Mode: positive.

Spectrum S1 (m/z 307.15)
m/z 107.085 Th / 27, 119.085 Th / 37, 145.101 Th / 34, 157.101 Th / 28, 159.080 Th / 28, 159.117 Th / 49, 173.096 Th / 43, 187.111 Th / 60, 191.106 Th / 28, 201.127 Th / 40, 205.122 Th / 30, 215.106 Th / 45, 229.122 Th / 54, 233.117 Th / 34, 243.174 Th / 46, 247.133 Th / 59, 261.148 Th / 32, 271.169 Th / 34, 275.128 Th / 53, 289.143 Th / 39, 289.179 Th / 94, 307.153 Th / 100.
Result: By mass alone: 157.101 C12H13+, 119.085 C9H11+, 107.085 C8H11+. Observed at 8.0 min.

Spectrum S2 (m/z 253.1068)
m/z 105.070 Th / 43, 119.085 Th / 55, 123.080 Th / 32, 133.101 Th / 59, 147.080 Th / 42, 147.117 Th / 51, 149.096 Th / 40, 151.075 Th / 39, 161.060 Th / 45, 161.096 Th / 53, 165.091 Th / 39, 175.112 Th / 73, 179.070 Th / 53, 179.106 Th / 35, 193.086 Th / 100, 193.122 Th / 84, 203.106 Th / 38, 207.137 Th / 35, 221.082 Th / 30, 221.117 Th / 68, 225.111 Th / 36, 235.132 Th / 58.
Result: By mass alone: 149.096 C10H13O+, 147.117 C11H15+, 123.080 C8H11O+, 119.085 C9H11+, 105.070 C8H9+. Observed at 8.1 min.

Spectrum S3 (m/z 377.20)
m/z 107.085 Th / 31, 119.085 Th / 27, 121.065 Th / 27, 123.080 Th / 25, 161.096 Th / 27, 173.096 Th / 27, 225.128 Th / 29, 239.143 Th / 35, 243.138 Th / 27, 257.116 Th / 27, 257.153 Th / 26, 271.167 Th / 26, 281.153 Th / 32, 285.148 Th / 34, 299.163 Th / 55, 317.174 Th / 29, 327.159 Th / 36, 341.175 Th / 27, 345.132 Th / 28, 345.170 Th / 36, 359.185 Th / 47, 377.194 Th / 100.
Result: Likely calcium adduct ion: CaC17H36NO3Cl+. Observed at 8.3 min.

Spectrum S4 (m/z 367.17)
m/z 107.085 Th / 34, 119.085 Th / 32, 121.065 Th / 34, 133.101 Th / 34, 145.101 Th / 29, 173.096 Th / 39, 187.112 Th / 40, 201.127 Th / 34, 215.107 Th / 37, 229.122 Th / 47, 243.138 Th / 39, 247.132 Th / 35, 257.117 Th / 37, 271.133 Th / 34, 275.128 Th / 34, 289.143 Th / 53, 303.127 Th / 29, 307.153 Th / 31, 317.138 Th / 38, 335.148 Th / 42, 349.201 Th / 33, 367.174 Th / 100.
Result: Likely calcium adduct ion: CaC14H33NO5S+. Observed at 7.9 min.

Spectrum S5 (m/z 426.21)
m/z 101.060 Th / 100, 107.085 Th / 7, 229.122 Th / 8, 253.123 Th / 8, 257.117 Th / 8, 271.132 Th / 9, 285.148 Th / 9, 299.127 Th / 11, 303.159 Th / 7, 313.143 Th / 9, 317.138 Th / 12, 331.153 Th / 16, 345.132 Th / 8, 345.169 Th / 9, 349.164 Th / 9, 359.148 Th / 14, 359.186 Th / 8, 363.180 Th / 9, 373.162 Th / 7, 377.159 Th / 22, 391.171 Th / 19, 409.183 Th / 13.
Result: By mass alone: 107.085 C8H11+, 101.060 C5H9O2+. Observed at 7.9 min.

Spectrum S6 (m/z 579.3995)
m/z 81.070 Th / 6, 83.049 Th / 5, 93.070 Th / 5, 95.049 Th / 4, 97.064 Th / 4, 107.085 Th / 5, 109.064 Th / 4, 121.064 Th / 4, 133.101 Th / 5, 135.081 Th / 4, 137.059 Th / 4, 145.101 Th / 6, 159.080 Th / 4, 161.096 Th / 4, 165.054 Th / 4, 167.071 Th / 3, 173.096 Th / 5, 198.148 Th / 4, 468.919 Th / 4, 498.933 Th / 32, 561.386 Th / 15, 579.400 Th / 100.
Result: By mass alone: 135.081 C9H11O+, 121.064 C8H9O+, 109.064 C7H9O+, 107.085 C8H11+, 97.064 C6H9O+, 95.049 C6H7O+, 93.070 C7H9+, 83.049 C5H7O+, 81.070 C6H9+. Observed at 8.4 min.

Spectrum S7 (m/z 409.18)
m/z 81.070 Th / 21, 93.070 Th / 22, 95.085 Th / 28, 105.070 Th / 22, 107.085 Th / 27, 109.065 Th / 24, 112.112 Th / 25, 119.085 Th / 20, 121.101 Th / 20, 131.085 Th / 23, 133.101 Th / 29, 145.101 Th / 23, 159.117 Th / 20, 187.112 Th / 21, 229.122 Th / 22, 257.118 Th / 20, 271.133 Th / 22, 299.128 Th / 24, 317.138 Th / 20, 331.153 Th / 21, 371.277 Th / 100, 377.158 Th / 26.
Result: By mass alone: 159.117 C12H15+, 131.085 C10H11+, 121.101 C9H13+, 119.085 C9H11+, 112.112 C7H14N+, 109.065 C7H9O+, 107.085 C8H11+, 105.070 C8H9+, 95.085 C7H11+, 93.070 C7H9+, 81.070 C6H9+. Observed at 8.6 min.

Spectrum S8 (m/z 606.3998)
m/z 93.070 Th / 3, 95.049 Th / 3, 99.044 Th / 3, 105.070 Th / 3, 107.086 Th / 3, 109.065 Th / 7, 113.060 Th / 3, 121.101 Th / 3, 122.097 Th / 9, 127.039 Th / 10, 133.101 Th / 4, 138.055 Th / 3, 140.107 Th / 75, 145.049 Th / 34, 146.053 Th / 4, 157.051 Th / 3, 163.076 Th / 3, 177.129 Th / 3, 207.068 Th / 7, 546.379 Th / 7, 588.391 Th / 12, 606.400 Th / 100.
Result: By mass alone: 145.049 C6H9O4+, 140.107 C8H14NO+, 127.039 C6H7O3+, 122.097 C8H12N+, 109.065 C7H9O+. Observed at 7.9 min.

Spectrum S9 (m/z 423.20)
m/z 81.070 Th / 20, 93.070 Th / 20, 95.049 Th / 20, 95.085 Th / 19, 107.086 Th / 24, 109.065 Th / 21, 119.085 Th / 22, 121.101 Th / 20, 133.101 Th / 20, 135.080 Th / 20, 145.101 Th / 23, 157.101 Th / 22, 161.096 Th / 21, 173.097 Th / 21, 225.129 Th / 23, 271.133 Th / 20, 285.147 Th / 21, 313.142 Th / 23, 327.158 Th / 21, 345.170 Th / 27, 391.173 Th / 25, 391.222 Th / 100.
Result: By mass alone: 157.101 C12H13+, 135.080 C9H11O+, 121.101 C9H13+, 119.085 C9H11+, 109.065 C7H9O+, 107.086 C8H11+, 95.085 C7H11+, 95.049 C6H7O+, 93.070 C7H9+, 81.070 C6H9+. Observed at 8.2 min.

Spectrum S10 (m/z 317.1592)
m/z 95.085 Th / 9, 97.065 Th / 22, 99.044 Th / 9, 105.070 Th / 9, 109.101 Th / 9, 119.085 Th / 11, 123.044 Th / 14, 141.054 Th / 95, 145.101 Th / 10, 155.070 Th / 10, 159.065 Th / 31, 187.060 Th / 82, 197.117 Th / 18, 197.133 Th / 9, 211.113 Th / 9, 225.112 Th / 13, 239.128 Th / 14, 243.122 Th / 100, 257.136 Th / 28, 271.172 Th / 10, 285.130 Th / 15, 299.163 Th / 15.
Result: By mass alone: 159.065 C7H11O4+, 155.070 C8H11O3+, 141.054 C7H9O3+, 123.044 C7H7O2+, 119.085 C9H11+, 109.101 C8H13+, 105.070 C8H9+, 99.044 C5H7O2+, 97.065 C6H9O+, 95.085 C7H11+. Observed at 7.7 min.

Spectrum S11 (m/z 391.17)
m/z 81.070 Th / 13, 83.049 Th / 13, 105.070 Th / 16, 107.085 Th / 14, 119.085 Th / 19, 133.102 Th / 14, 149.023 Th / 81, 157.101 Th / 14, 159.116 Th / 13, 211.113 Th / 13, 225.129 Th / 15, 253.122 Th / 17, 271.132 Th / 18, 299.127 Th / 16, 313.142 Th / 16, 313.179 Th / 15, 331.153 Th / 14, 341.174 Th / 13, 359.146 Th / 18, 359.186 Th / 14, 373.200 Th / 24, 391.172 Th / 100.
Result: By mass alone: 159.116 C12H15+, 157.101 C12H13+, 119.085 C9H11+, 107.085 C8H11+, 105.070 C8H9+, 83.049 C5H7O+, 81.070 C6H9+. Observed at 8.4 min.

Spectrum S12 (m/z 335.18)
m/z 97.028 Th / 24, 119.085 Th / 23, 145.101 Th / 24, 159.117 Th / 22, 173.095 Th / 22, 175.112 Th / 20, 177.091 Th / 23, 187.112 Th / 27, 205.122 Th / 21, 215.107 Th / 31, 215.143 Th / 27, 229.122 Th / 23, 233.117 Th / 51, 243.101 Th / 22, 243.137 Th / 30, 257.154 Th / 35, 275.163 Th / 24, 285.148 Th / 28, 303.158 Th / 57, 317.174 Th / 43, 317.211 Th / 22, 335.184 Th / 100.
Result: Likely calcium adduct ion: CaC14H33NO3S+. Observed at 8.6 min.

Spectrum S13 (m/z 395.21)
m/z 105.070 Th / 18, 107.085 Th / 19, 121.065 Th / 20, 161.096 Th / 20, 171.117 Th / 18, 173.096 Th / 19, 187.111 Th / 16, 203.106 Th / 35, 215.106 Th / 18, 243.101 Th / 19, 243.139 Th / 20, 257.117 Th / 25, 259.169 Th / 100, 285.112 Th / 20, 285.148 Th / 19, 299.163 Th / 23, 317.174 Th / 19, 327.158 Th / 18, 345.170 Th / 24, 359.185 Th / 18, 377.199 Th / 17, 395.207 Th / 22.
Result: By mass alone: 171.117 C13H15+, 121.065 C8H9O+, 107.085 C8H11+, 105.070 C8H9+. Observed at 8.1 min.

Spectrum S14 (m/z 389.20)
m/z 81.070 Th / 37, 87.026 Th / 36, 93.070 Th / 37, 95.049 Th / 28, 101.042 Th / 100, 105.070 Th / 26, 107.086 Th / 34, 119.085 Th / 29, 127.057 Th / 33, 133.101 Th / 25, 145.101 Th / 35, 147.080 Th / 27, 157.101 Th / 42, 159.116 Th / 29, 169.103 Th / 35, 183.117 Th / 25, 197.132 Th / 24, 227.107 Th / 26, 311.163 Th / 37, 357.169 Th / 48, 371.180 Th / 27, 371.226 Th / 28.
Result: By mass alone: 159.116 C12H15+, 157.101 C12H13+, 119.085 C9H11+, 107.086 C8H11+, 105.070 C8H9+, 95.049 C6H7O+, 93.070 C7H9+, 81.070 C6H9+. Observed at 8.7 min.

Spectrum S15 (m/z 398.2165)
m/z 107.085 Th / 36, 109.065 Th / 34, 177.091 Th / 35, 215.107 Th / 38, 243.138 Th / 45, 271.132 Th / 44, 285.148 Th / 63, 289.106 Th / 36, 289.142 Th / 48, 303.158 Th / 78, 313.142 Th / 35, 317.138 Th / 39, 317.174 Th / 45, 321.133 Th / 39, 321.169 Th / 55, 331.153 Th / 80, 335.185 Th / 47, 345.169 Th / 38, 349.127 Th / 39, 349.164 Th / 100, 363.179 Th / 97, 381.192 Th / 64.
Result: By mass alone: 109.065 C7H9O+, 107.085 C8H11+. Observed at 8.2 min.

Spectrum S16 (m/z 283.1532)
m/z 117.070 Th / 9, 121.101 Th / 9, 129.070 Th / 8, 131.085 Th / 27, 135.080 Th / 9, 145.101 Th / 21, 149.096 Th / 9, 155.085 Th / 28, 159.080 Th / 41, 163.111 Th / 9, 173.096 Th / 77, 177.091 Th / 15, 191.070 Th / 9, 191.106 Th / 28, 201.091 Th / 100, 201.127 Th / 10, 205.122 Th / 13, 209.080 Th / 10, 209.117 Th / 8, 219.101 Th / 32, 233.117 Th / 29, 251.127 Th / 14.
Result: By mass alone: 163.111 C11H15O+, 155.085 C12H11+, 149.096 C10H13O+, 135.080 C9H11O+, 131.085 C10H11+, 129.070 C10H9+, 121.101 C9H13+, 117.070 C9H9+. Observed at 8.8 min.

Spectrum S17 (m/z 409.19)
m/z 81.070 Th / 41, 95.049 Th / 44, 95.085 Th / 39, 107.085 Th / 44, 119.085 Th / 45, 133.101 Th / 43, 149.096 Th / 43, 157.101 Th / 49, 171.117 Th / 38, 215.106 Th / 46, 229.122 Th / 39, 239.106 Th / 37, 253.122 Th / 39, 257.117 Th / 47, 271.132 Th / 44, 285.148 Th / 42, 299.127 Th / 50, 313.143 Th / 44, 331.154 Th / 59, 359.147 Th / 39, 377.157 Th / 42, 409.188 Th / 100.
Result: Likely calcium adduct ion: CaC17H36NO5Cl+. Observed at 7.8 min.

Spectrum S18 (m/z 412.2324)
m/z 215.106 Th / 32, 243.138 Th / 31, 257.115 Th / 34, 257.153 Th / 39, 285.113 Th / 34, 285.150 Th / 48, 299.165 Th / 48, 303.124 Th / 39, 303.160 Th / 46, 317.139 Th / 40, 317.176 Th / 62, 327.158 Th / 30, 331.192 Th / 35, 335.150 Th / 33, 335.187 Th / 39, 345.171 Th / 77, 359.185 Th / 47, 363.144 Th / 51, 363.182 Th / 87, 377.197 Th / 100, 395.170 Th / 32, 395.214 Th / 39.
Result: Unassigned. Observed at 8.3 min.

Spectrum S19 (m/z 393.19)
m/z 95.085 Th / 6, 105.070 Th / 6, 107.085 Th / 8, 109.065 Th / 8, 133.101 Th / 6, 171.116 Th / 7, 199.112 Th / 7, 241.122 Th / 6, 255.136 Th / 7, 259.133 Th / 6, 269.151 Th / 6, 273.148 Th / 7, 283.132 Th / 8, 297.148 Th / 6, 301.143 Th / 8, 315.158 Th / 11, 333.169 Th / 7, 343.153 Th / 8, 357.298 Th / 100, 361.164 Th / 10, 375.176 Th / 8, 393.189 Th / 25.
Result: By mass alone: 171.116 C13H15+, 109.065 C7H9O+, 107.085 C8H11+, 105.070 C8H9+, 95.085 C7H11+. Observed at 8.5 min.

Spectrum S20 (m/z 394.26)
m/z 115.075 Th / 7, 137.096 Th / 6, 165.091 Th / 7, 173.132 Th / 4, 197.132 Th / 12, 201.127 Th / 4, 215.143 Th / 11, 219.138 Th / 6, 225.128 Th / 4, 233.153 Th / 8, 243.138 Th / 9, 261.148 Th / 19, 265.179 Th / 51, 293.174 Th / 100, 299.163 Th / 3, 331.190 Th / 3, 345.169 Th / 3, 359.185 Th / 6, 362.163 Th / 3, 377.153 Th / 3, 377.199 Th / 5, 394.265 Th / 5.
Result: By mass alone: 137.096 C9H13O+, 115.075 C6H11O2+. Observed at 7.7 min.

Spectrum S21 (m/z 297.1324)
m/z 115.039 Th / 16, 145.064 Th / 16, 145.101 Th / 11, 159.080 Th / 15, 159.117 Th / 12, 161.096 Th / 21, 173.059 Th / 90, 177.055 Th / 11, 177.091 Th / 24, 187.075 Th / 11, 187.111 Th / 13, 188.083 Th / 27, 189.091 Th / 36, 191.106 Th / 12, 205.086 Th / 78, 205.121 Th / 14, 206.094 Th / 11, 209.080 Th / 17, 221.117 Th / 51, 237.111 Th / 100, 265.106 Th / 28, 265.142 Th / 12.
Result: By mass alone: 159.117 C12H15+, 115.039 C5H7O3+. Observed at 8.7 min.

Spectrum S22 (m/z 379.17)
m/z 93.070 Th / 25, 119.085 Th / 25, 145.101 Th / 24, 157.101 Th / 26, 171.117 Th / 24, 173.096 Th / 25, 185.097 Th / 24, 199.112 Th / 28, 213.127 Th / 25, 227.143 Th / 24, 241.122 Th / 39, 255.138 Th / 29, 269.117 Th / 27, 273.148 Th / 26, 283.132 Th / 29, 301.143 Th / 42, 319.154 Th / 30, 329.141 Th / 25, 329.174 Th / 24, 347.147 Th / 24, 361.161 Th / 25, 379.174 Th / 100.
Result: Likely calcium adduct ion: CaC15H33NO5S+. Observed at 7.8 min.
